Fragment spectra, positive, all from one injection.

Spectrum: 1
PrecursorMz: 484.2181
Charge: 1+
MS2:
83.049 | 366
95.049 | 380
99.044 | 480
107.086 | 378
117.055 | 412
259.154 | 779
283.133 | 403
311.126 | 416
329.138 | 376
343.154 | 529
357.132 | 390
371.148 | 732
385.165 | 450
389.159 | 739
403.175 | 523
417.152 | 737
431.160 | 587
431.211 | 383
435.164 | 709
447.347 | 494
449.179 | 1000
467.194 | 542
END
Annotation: Likely formula C23H30O10 ([M+NH4]+, ion C23H34NO10+). Observed at 6.5 min.
Peak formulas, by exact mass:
- 83.049 C5H7O+
- 95.049 C6H7O+
- 99.044 C5H7O2+
- 107.086 C8H11+
- 117.055 C5H9O3+
- 259.154 C13H23O5+
- 343.154 C20H23O5+
- 371.148 C21H23O6+
- 385.165 C22H25O6+ (CH9NO4 lost)
- 389.159 C21H25O7+ (C2H9NO3 lost)
- 403.175 C22H27O7+ (CH7NO3 lost)
- 435.164 C22H27O9+ (CH7NO lost)

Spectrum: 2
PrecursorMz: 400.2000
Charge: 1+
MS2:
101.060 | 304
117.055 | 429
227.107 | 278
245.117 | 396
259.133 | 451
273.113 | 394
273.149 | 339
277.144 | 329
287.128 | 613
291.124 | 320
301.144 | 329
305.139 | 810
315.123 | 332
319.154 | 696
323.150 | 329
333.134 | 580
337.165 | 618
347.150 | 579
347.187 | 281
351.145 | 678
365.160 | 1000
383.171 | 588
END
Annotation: By mass alone: 117.055 C5H9O3+, 101.060 C5H9O2+. Observed at 6.5 min.

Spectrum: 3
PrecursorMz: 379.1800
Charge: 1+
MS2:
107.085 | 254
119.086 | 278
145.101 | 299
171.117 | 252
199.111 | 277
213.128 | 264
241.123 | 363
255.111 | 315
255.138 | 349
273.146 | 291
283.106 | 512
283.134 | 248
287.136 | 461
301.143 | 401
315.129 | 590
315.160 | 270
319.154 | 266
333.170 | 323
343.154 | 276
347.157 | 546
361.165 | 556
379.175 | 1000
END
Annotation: Reads as metal adduct ion. Observed at 6.5 min.

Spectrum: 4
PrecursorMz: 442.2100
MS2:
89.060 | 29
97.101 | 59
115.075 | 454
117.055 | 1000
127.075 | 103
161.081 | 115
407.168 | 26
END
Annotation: Candidate ion formulas, none certain: C25H29N3NaO3+ (80% of fragment height); C21H33ClN3O5+ (80% of fragment height). By mass alone: 161.081 C7H13O4+, 127.075 C7H11O2+, 117.055 C5H9O3+, 115.075 C6H11O2+, 97.101 C7H13+. Observed at 6.5 min.

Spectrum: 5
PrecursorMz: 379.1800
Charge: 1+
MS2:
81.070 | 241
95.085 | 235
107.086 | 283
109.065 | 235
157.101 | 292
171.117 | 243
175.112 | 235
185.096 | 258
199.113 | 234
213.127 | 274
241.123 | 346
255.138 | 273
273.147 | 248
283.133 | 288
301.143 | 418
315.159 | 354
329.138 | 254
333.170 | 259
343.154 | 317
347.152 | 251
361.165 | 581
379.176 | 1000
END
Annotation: Reads as calcium adduct ion (CaC16H34NO4Cl+). Observed at 6.6 min.

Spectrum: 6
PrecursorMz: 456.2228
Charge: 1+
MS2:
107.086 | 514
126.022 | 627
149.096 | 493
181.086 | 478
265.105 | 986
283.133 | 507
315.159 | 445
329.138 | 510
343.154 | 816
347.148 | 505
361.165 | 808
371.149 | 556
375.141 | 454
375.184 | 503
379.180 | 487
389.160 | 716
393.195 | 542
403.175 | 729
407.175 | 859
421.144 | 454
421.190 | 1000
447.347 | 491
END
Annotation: Likely formula C22H30O9 ([M+NH4]+, ion C22H34NO9+). Observed at 6.7 min.
Peak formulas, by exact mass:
- 107.086 C8H11+
- 149.096 C10H13O+
- 181.086 C10H13O3+
- 315.159 C19H23O4+
- 329.138 C19H21O5+
- 343.154 C20H23O5+
- 347.148 C19H23O6+
- 361.165 C20H25O6+ (C2H9NO3 lost)
- 371.149 C21H23O6+ (CH11NO3 lost)
- 389.160 C21H25O7+ (CH9NO2 lost)
- 403.175 C22H27O7+ (2 H2O + NH3 lost)

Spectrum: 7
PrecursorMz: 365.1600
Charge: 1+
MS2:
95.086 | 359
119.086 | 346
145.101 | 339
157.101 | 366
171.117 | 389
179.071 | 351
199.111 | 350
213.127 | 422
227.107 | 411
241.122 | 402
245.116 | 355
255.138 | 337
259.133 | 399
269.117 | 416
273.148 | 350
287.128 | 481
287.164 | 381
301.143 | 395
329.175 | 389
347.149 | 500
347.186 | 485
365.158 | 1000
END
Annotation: Likely formula C19H24O7 ([M+H]+, ion C19H25O7+). Observed at 6.8 min.
Peak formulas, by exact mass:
- 95.086 C7H11+
- 119.086 C9H11+
- 145.101 C11H13+
- 157.101 C12H13+
- 171.117 C13H15+
- 179.071 C10H11O3+
- 199.111 C14H15O+
- 213.127 C15H17O+
- 227.107 C15H15O2+
- 241.122 C16H17O2+
- 255.138 C17H19O2+
- 259.133 C16H19O3+
- 269.117 C17H17O3+ (C2H8O4 lost)
- 273.148 C17H21O3+ (C2H4O4 lost)
- 287.128 C17H19O4+ (C2H6O3 lost)
- 287.164 C18H23O3+ (CH2O4 lost)
- 301.143 C18H21O4+ (CH2O2 + H2O lost)
- 347.149 C19H23O6+ (H2O lost)
- 365.158 C19H25O7+ (precursor)

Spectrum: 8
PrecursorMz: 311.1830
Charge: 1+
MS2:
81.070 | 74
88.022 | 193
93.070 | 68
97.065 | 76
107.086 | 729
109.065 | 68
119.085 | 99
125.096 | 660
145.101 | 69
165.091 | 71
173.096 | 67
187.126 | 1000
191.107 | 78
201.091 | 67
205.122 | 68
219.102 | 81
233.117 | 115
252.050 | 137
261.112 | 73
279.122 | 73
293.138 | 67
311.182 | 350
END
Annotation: Composition C15H28NaO5+; not identified further. Another ion of the same compound would help confirm this. Observed at 7.0 min.

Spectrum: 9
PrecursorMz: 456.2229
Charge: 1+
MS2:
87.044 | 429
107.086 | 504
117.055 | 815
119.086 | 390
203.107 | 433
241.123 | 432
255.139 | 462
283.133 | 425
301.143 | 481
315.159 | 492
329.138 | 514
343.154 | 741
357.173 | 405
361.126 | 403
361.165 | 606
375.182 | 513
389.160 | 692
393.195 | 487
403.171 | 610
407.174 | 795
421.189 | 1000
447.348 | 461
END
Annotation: Likely formula C22H30O9 ([M+NH4]+, ion C22H34NO9+). Observed at 7.0 min.
Peak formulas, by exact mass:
- 87.044 C4H7O2+
- 107.086 C8H11+
- 117.055 C5H9O3+
- 119.086 C9H11+
- 203.107 C13H15O2+
- 241.123 C16H17O2+
- 315.159 C19H23O4+
- 329.138 C19H21O5+
- 343.154 C20H23O5+
- 361.165 C20H25O6+ (C2H9NO3 lost)
- 389.160 C21H25O7+ (CH9NO2 lost)

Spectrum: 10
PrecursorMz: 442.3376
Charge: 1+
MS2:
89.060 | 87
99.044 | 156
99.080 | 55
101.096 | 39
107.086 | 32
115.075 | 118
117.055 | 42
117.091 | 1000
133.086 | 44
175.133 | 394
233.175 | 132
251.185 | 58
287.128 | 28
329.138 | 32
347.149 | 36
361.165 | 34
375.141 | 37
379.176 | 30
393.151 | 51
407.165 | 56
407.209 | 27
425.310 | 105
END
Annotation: [M+NH4]+ of C21H44O8, probably PPG (7), CC(O)COC(C)COC(C)COC(C)COC(C)COC(C)COC(C)CO. Likely class: Organooxygen compounds. Observed at 7.1 min.
Ranked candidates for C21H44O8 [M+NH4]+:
- 72% PPG (7), CC(O)COC(C)COC(C)COC(C)COC(C)COC(C)COC(C)CO
- 4% CC(O)COCC(C)OCC(C)OCC(C)OCC(C)OCC(C)OCC(C)O
- 24% none of these
Peak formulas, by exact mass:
- 89.060 C4H9O2+ (*COC(C)CO)
- 99.044 C5H7O2+
- 99.080 C6H11O+
- 115.075 C6H11O2+
- 117.055 C5H9O3+
- 117.091 C6H13O2+
- 133.086 C6H13O3+
- 175.133 C9H19O3+
- 233.175 C12H25O4+
- 251.185 C12H27O5+
- 425.310 C21H45O8+ (NH3 lost)

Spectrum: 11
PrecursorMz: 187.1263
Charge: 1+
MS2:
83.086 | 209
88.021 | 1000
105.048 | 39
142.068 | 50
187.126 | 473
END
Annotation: [M+H]+ of C9H18N2S, probably 3-cyclohexyl-1,1-dimethylthiourea, CN(C)C(=S)NC1CCCCC1. Observed at 7.2 min.
Ranked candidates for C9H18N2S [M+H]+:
- 76% 3-cyclohexyl-1,1-dimethylthiourea, CN(C)C(=S)NC1CCCCC1
- 24% none of these
Peak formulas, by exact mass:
- 83.086 C6H11+ (*C1CCCCC1)
- 88.021 C3H6NS+ (C6H13N lost)
- 142.068 C7H12NS+ (C2H7N lost)
- 187.126 C9H19N2S+ (precursor)

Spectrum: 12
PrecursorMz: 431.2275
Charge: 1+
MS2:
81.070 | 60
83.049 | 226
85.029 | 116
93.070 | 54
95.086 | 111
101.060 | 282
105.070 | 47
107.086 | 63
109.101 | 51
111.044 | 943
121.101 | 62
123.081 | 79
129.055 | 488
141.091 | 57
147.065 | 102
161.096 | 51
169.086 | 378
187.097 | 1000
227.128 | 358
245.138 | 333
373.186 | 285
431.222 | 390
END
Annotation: Likely formula C21H34O9 ([M+H]+, ion C21H35O9+). Observed at 7.3 min.
Peak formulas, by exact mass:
- 81.070 C6H9+
- 83.049 C5H7O+
- 85.029 C4H5O2+
- 93.070 C7H9+
- 95.086 C7H11+
- 101.060 C5H9O2+
- 105.070 C8H9+
- 107.086 C8H11+
- 109.101 C8H13+
- 111.044 C6H7O2+
- 121.101 C9H13+
- 123.081 C8H11O+
- 129.055 C6H9O3+
- 141.091 C8H13O2+
- 147.065 C6H11O4+
- 161.096 C11H13O+
- 169.086 C9H13O3+
- 187.097 C9H15O4+
- 227.128 C12H19O4+
- 245.138 C12H21O5+
- 373.186 C18H29O8+ (C3H6O lost)

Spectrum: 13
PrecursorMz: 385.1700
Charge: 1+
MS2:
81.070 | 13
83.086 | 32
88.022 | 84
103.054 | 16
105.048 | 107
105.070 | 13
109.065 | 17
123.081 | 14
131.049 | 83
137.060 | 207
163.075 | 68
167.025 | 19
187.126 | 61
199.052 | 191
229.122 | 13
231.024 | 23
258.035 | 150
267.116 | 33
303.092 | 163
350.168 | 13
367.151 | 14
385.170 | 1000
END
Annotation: By mass alone: 123.081 C8H11O+, 109.065 C7H9O+, 105.070 C8H9+, 103.054 C8H7+, 83.086 C6H11+, 81.070 C6H9+. Observed at 7.4 min.

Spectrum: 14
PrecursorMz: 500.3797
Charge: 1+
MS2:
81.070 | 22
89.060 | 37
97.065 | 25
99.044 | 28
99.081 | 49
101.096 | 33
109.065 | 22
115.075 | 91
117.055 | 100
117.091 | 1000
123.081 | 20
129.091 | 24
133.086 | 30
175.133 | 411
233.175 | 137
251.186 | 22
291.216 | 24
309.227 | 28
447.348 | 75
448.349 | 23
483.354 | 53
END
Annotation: [M+NH4]+ of C24H50O9, probably PPG (8), CC(O)COC(C)COC(C)COC(C)COC(C)COC(C)COC(C)COC(C)CO. Likely class: Organooxygen compounds. Observed at 7.7 min.
Ranked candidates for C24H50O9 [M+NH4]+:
- 75% PPG (8), CC(O)COC(C)COC(C)COC(C)COC(C)COC(C)COC(C)COC(C)CO
- 5% OCCCOCCCOCCCOCCCOCCCOCCCOCCCOCCCO
- 4% CC(O)COC(C)COC(C)COC(C)COCC(C)OCC(C)OCC(C)OCC(C)O
- 16% none of these
Peak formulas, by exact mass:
- 99.081 C6H11O+
- 115.075 C6H11O2+
- 117.055 C5H9O3+
- 117.091 C6H13O2+
- 175.133 C9H19O3+
- 233.175 C12H25O4+
- 483.354 C24H51O9+ (NH3 lost)

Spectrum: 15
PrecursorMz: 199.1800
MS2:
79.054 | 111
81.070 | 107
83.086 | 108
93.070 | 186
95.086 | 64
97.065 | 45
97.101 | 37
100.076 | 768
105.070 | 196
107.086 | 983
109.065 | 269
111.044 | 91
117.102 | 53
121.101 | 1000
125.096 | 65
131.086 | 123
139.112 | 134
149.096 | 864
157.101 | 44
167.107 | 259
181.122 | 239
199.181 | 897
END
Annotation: Likely formula C11H22N2O ([M+H]+, ion C11H23N2O+). Observed at 7.8 min.
Peak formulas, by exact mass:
- 79.054 C6H7+
- 81.070 C6H9+
- 83.086 C6H11+
- 93.070 C7H9+
- 95.086 C7H11+
- 97.065 C6H9O+
- 100.076 C5H10NO+ (C6H13N lost)
- 105.070 C8H9+ (C3H14N2O lost)
- 107.086 C8H11+ (C3H12N2O lost)
- 109.065 C7H9O+ (C4H14N2 lost)
- 117.102 C5H13N2O+ (C6H10 lost)
- 121.101 C9H13+ (C2H10N2O lost)
- 125.096 C8H13O+ (C3H10N2 lost)
- 139.112 C9H15O+ (C2H8N2 lost)
- 199.181 C11H23N2O+ (precursor)

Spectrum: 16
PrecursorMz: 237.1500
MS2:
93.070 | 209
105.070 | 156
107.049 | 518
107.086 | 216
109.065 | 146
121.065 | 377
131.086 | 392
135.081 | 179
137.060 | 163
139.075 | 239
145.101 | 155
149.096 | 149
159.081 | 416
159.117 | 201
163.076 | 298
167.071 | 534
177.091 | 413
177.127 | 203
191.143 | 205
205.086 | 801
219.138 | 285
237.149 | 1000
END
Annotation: Composition C14H21O3+; not identified further. Observed at 8.0 min.
Peak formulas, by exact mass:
- 93.070 C7H9+
- 105.070 C8H9+
- 107.049 C7H7O+
- 107.086 C8H11+
- 109.065 C7H9O+
- 121.065 C8H9O+
- 131.086 C10H11+
- 135.081 C9H11O+
- 137.060 C8H9O2+
- 139.075 C8H11O2+ (C6H10O lost)
- 145.101 C11H13+ (C3H8O3 lost)
- 149.096 C10H13O+ (C4H8O2 lost)
- 159.081 C11H11O+ (C3H10O2 lost)
- 159.117 C12H15+ (C2H6O3 lost)
- 163.076 C10H11O2+ (C4H10O lost)
- 167.071 C9H11O3+ (C5H10 lost)
- 177.091 C11H13O2+ (C3H8O lost)
- 177.127 C12H17O+ (C2H4O2 lost)
- 191.143 C13H19O+ (CH2O2 lost)
- 219.138 C14H19O2+ (H2O lost)
- 237.149 C14H21O3+ (precursor)

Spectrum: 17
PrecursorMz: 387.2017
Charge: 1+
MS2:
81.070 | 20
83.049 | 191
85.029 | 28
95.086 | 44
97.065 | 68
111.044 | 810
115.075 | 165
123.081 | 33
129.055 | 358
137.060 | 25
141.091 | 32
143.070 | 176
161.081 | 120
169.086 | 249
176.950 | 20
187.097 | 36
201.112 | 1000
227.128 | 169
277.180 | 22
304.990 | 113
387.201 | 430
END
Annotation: Best ion formula, uncertain: C19H31O8+. Observed at 8.2 min.
Peak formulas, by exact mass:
- 83.049 C5H7O+
- 95.086 C7H11+
- 97.065 C6H9O+
- 111.044 C6H7O2+
- 115.075 C6H11O2+
- 129.055 C6H9O3+
- 143.070 C7H11O3+
- 161.081 C7H13O4+
- 169.086 C9H13O3+
- 201.112 C10H17O4+
- 227.128 C12H19O4+
- 387.201 C19H31O8+ (precursor)

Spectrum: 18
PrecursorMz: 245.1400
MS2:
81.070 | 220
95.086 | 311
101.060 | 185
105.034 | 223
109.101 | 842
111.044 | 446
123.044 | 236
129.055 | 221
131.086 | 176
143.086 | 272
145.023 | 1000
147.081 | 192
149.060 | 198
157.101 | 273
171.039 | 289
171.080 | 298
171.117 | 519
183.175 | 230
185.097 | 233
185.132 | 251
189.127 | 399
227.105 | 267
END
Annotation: By mass alone: 171.117 C13H15+, 129.055 C6H9O3+, 111.044 C6H7O2+, 109.101 C8H13+, 101.060 C5H9O2+, 95.086 C7H11+, 81.070 C6H9+. Observed at 8.2 min.

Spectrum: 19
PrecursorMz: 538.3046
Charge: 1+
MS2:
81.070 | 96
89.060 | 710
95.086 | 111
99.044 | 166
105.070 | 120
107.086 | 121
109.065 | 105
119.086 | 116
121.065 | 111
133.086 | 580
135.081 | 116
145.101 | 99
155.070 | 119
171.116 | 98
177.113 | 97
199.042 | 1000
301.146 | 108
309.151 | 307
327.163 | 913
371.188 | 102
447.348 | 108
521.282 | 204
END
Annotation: By mass alone: 155.070 C8H11O3+, 145.101 C11H13+, 135.081 C9H11O+, 133.086 C6H13O3+, 121.065 C8H9O+, 119.086 C9H11+, 109.065 C7H9O+, 107.086 C8H11+, 105.070 C8H9+, 99.044 C5H7O2+, 95.086 C7H11+, 89.060 C4H9O2+, 81.070 C6H9+. Observed at 8.3 min.

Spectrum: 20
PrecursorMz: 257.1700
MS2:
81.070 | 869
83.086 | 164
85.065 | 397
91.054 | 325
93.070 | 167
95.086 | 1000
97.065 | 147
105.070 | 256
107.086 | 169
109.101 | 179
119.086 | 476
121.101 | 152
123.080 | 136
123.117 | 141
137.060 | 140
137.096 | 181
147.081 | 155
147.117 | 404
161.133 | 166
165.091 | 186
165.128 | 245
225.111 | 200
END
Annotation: By mass alone: 165.128 C11H17O+, 137.096 C9H13O+, 123.117 C9H15+, 123.080 C8H11O+, 121.101 C9H13+, 109.101 C8H13+, 107.086 C8H11+, 97.065 C6H9O+, 95.086 C7H11+, 93.070 C7H9+, 85.065 C5H9O+, 83.086 C6H11+, 81.070 C6H9+. Observed at 8.3 min.

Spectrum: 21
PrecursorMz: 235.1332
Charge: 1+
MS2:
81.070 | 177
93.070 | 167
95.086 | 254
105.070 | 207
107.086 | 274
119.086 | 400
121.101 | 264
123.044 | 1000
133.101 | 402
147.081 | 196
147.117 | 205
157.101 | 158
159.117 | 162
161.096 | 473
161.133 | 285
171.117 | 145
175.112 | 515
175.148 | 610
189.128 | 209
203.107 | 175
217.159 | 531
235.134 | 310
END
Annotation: Likely formula C14H18O3 ([M+H]+, ion C14H19O3+). Observed at 8.7 min.
Peak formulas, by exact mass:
- 81.070 C6H9+
- 93.070 C7H9+
- 95.086 C7H11+
- 105.070 C8H9+
- 107.086 C8H11+
- 119.086 C9H11+
- 121.101 C9H13+
- 123.044 C7H7O2+
- 133.101 C10H13+
- 147.081 C10H11O+ (C4H8O2 lost)
- 147.117 C11H15+ (C3H4O3 lost)
- 157.101 C12H13+ (C2H6O3 lost)
- 159.117 C12H15+ (C2H4O3 lost)
- 161.096 C11H13O+ (C3H6O2 lost)
- 161.133 C12H17+ (C2H2O3 lost)
- 171.117 C13H15+ (CH2O2 + H2O lost)
- 175.112 C12H15O+ (C2H4O2 lost)
- 189.128 C13H17O+ (CH2O2 lost)
- 203.107 C13H15O2+ (CH4O lost)
- 235.134 C14H19O3+ (precursor)

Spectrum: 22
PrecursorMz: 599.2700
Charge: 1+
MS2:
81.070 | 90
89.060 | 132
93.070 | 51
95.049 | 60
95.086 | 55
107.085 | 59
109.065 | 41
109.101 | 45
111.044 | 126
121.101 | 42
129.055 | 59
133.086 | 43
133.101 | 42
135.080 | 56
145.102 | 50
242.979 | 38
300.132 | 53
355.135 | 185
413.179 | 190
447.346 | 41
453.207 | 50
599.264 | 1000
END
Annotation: Likely formula C27H44O13 ([M+Na]+, ion C27H44NaO13+). Likely class: Carboxylic acids and derivatives. Another ion of the same compound would help confirm this. Observed at 8.7 min.
Peak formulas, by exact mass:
- 81.070 C6H9+
- 89.060 C4H9O2+
- 93.070 C7H9+
- 95.049 C6H7O+
- 95.086 C7H11+
- 107.085 C8H11+
- 109.065 C7H9O+
- 109.101 C8H13+
- 111.044 C6H7O2+
- 121.101 C9H13+
- 129.055 C6H9O3+
- 133.086 C6H13O3+
- 133.101 C10H13+
- 135.080 C9H11O+
- 145.102 C11H13+
- 355.135 C15H24NaO8+
- 599.264 C27H44NaO13+ (precursor)

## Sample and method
Source given for the study: environmental samples
Acquired on: Q Exactive
Sample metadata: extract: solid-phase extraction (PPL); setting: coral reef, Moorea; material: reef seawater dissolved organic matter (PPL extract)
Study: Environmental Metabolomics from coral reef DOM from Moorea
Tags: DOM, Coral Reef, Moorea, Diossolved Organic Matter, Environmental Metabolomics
